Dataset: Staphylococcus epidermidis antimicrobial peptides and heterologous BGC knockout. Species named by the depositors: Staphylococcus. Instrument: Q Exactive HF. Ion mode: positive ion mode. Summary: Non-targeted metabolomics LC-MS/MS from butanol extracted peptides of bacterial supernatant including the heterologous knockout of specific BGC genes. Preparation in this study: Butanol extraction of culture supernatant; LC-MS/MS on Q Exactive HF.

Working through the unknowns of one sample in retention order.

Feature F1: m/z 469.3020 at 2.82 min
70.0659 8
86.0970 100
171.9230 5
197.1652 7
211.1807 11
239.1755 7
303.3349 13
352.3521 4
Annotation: Formula candidates: C23H41N4O6+ (60% of fragment height). Small ions: 86.0970 C5H12N+. Often a marker: 86.0970 (leucine or isoleucine immonium); isomers are possible.

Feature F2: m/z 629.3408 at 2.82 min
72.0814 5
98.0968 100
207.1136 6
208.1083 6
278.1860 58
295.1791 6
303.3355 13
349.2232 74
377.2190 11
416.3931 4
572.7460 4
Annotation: Formula candidates: C32H50N2NaO9+ (78% of fragment height). Small ions: 98.0968 C6H12N+.

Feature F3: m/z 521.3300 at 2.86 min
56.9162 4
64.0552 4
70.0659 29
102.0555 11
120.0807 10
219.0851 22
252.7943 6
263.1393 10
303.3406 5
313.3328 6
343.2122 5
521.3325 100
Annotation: Small ions: 120.0807 C8H10N+, 102.0555 C4H8NO2+. Often a marker: 120.0807 (phenylalanine immonium); isomers are possible.

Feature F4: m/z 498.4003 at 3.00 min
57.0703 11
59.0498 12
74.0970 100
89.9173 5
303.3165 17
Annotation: Small ions: 74.0970 C4H12N+, 57.0703 C4H9+.

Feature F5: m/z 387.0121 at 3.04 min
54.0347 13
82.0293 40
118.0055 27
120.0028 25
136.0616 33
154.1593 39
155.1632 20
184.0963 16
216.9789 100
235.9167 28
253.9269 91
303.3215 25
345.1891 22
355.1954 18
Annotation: Small ions: 154.1593 C10H20N+, 82.0293 C4H4NO+.

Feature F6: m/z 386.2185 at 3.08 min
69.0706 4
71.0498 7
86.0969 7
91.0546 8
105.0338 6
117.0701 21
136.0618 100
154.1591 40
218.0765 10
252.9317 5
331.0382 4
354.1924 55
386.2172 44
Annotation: Formula candidates: C20H28N5O3+ (71% of fragment height). Losses from the precursor: CH4O to 354.1924. Small ions: 154.1591 C10H20N+, 136.0618 C5H6N5+, 117.0701 C9H9+. Often a marker: 136.0618 (protonated adenine); isomers are possible.

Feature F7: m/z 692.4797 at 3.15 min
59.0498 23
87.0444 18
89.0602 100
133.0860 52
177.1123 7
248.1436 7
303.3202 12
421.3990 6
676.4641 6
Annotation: Main product ions: 133.0860 C6H13O3+, 89.0602 C4H9O2+, 59.0498 C3H7O+. Tentative composition C32H70NO14+.
Chance of each structure for C32H66O14 [M+NH4]+: CC(CO)OCC(C)OCC(C)OCC(C)OCC(C)OCC(C)OCCOCCOCCOCCOCCOCCOCCO (in silico): 0.10; something else: 0.90

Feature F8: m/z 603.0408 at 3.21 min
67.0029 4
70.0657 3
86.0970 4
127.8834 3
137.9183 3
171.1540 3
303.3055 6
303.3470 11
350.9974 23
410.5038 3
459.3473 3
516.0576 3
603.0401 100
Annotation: Small ions: 86.0970 C5H12N+, 70.0657 C4H8N+. Often a marker: 86.0970 (leucine or isoleucine immonium); isomers are possible.

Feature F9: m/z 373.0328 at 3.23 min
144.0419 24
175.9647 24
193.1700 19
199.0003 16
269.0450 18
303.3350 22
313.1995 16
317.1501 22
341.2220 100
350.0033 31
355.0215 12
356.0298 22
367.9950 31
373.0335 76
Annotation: No annotation.

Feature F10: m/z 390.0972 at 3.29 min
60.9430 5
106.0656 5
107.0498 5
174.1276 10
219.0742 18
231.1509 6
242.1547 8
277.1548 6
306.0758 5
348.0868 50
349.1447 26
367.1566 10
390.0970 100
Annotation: Losses from the precursor: C2H2O to 348.0868. Small ions: 107.0498 C7H7O+, 106.0656 C7H8N+.

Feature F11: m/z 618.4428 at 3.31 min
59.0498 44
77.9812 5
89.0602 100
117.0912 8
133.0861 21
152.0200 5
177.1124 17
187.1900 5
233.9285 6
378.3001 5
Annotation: Likely formula C29H60O12 ([M+NH4]+, ion C29H64NO12+). This scan alone may not settle the call.

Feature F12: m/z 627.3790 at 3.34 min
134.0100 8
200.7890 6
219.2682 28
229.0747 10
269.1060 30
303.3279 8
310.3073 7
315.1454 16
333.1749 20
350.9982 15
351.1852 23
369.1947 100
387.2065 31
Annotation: Formula candidates: C31H55N4O7S+ (65% of fragment height).

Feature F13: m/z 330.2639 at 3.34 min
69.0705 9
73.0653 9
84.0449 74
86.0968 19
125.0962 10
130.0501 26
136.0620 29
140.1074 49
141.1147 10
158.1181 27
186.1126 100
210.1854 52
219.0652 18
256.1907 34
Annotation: Likely formula C18H35NO4 ([M+H]+, ion C18H36NO4+). Class: Carboxylic acids and derivatives.

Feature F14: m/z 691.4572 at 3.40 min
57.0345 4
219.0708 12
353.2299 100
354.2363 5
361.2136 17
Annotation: Formula candidates: C35H69N2O7P2+ (70% of fragment height).

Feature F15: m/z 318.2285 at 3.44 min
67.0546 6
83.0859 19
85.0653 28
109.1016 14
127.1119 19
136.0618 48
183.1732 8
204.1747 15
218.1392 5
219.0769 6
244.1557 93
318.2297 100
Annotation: Formula candidates: C17H28N5O+ (84% of fragment height). Small ions: 136.0618 C5H6N5+, 85.0653 C5H9O+, 83.0859 C6H11+. Often a marker: 136.0618 (protonated adenine); isomers are possible.
